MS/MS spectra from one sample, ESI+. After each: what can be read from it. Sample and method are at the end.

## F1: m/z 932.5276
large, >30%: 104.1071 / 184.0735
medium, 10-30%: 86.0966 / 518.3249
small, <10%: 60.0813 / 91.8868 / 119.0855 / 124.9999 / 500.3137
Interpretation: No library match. No formula scored well. Small ions: 104.1071 C5H14NO+, 86.0966 C5H12N+, 60.0813 C3H10N+. Possible markers: 104.1071 (choline). tR 11.2 min.

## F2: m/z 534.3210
large, >30%: 104.1071 [C5H14NO+] / 184.0735 [C5H15NO4P+]
medium, 10-30%: 86.0965 [C5H12N+]
small, <10%: 60.0812 [C3H10N+] / 65.0011 / 110.9412 / 124.9999 [C2H6O4P+] / 248.1189 / 518.0239 / 534.3181 [precursor]
Interpretation: Likely the lipid PC 18:2 (C26H48NO8P, [M+H]+). tR 10.6 min.

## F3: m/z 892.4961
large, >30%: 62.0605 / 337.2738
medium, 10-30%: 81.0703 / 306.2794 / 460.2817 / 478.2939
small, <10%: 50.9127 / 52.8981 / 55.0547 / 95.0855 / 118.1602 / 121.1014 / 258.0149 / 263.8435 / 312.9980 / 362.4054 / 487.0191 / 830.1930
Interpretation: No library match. No formula scored well. Small ions: 121.1014 C9H13+, 95.0855 C7H11+, 81.0703 C6H9+, 62.0605 C2H8NO+, 55.0547 C4H7+. tR 11.4 min.

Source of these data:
Source given for the study: 818|Bacteroides thetaiotaomicron
Acquired on: Q Exactive
Study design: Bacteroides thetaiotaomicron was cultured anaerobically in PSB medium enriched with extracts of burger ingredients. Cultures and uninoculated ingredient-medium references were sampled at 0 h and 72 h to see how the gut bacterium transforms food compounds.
Extract: C18 SPE, methanol-water (1:1)
Method: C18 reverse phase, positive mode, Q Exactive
Medium: PSB
Treatment: Mayonnaise extract
Time: 0 h
Study: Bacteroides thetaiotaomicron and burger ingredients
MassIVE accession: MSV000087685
